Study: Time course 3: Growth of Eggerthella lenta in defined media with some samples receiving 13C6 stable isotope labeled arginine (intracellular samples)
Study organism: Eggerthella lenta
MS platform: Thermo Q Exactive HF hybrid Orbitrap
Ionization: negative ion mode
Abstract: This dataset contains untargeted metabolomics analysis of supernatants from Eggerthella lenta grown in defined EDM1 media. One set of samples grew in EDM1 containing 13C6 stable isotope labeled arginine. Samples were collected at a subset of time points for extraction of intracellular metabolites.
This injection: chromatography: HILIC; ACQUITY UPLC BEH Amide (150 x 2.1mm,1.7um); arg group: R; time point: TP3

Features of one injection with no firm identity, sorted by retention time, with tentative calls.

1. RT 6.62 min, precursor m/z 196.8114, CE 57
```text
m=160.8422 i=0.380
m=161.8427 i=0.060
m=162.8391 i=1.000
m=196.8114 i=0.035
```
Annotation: Likely inorganic or metal-containing ion.

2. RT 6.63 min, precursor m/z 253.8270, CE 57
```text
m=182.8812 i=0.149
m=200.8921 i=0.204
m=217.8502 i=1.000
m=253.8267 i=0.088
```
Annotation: Likely inorganic or metal-containing ion.

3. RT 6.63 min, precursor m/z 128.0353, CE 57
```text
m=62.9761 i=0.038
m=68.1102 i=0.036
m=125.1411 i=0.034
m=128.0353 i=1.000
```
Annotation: Ion formula C5H6NO3-; adduct and structure open. This scan alone may not settle the call.

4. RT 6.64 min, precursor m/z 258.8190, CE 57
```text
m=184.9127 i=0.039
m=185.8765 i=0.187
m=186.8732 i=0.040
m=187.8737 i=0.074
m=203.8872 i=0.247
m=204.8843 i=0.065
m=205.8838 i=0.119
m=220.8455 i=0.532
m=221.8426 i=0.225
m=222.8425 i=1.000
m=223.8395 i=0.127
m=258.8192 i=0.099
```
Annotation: Likely inorganic or metal-containing ion.

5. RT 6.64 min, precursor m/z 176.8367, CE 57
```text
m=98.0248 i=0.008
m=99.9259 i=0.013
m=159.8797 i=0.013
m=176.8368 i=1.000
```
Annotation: Likely inorganic or metal-containing ion.

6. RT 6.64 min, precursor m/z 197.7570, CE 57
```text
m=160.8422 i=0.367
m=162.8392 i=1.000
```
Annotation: Likely inorganic or metal-containing ion. The spectrum may be mixed.

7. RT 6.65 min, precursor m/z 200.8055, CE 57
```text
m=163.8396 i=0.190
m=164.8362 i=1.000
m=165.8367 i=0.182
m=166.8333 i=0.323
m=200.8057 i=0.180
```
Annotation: Likely inorganic or metal-containing ion.

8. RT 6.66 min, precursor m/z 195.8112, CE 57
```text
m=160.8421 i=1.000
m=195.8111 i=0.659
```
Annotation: Likely inorganic or metal-containing ion. This scan alone may not settle the call.

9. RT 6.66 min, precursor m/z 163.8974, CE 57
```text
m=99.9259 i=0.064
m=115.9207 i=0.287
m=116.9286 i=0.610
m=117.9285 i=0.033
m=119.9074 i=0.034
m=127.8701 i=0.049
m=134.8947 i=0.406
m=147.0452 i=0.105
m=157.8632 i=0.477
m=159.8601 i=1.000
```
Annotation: Likely inorganic or metal-containing ion.

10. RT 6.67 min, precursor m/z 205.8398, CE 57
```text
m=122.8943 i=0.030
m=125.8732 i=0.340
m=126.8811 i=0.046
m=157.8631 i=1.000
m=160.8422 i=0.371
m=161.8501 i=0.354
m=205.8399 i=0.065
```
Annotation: Likely inorganic or metal-containing ion.

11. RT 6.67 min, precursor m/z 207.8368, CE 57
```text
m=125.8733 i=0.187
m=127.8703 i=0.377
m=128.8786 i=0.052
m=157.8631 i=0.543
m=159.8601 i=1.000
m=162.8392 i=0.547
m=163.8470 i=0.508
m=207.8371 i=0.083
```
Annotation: Likely inorganic or metal-containing ion.

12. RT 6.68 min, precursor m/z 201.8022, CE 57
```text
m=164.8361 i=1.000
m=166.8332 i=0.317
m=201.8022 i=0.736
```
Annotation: Likely inorganic or metal-containing ion.

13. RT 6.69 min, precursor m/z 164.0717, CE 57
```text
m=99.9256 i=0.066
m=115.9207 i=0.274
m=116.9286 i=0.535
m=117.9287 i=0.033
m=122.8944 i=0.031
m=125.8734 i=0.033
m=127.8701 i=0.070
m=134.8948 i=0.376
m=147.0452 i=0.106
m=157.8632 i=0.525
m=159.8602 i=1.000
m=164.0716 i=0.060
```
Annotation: Ion formula C9H10NO2-; adduct and structure open. Much of the strong signal is not assigned to this ion. The spectrum may be mixed.

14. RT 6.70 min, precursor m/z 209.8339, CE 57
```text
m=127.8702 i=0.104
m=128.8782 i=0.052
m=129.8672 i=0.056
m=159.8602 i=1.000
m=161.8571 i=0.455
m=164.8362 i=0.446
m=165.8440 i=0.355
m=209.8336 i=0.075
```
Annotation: Likely inorganic or metal-containing ion.

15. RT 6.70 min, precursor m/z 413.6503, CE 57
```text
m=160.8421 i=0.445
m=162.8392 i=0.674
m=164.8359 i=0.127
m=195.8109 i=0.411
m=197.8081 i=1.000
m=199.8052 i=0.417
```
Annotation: Likely inorganic or metal-containing ion.

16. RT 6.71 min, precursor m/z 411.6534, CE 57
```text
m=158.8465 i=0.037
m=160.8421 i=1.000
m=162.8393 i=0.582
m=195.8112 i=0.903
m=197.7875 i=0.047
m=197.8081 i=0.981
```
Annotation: Likely inorganic or metal-containing ion.

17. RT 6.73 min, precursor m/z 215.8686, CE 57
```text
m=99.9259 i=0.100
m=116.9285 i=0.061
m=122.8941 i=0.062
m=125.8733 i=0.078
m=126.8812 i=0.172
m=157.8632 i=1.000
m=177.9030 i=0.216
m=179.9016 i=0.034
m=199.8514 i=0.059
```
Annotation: Likely inorganic or metal-containing ion.

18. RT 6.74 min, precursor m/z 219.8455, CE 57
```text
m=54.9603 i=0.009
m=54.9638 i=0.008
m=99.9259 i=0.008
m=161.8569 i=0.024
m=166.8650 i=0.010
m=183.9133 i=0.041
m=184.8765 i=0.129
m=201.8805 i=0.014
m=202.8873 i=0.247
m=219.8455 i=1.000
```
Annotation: Likely inorganic or metal-containing ion.

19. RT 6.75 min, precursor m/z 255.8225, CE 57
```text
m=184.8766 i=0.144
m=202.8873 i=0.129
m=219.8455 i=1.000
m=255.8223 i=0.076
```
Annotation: Likely inorganic or metal-containing ion.

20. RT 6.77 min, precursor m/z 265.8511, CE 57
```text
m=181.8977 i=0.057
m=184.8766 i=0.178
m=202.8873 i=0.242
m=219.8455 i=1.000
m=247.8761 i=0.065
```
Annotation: Likely inorganic or metal-containing ion.

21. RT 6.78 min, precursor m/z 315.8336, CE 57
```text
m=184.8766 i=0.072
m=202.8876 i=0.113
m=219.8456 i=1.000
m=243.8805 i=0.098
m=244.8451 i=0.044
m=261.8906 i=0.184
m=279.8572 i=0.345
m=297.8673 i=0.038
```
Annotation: Likely inorganic or metal-containing ion.

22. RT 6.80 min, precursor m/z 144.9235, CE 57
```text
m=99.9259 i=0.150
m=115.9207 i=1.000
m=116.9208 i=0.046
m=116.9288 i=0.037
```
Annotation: Likely inorganic or metal-containing ion.

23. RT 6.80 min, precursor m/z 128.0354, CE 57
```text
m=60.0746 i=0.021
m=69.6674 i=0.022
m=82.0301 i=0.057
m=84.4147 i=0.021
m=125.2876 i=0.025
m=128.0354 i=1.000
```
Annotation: Ion formula C5H6NO3-; adduct and structure open. This scan alone may not settle the call.

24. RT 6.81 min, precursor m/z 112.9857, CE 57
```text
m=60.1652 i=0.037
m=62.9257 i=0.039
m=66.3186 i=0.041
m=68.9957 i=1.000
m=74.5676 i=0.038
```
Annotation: Tentatively Trifluoroacetic acid, O=C(O)C(F)(F)F (C2HF3O2, [M-H]-). Likely class: Carboxylic acids and derivatives. This scan alone may not settle the call.
Chance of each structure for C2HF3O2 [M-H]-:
- Trifluoroacetic acid, O=C(O)C(F)(F)F, p=59%
- 2,2-difluoro-2-hydroxyacetyl fluoride, O=C(F)C(O)(F)F, p=6%
- 3,3,4-trifluorodioxetane, FC1OOC1(F)F, p=4%
- other, p=31%

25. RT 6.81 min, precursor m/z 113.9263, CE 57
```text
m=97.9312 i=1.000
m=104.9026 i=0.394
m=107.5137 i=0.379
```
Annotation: Likely inorganic or metal-containing ion. This scan alone may not settle the call.
